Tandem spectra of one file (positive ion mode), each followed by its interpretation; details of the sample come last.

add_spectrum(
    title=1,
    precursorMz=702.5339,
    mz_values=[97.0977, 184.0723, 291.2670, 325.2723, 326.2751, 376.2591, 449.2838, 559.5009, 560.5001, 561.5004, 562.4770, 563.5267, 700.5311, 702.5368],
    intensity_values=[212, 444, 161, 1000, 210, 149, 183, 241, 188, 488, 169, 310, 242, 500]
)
No formula scored well. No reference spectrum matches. tR 12.7 min.

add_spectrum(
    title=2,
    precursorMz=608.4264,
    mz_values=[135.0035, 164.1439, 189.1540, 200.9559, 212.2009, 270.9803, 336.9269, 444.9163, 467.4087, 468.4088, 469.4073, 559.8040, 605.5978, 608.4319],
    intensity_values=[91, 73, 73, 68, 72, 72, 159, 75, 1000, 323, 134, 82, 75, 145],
    label=["", "C11H18N+", "", "", "C13H26NO+", "", "", "", "C29H55O4+", "", "", "", "", "C31H63NO8P+ (precursor)"]
)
Ion formula probably C31H63NO8P+. Estimated probability 0.58. tR 12.9 min.

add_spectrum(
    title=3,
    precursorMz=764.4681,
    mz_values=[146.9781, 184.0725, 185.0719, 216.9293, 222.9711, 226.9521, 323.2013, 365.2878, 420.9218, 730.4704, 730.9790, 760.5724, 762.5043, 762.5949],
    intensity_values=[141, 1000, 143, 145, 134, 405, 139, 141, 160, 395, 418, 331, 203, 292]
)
Mass differences fit H2S to 730.4704. No formula scored well. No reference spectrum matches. tR 12.8 min.

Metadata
Species: Veillonella oral taxon 158
Acquired on: maXis
Material: biofilm extract
Project: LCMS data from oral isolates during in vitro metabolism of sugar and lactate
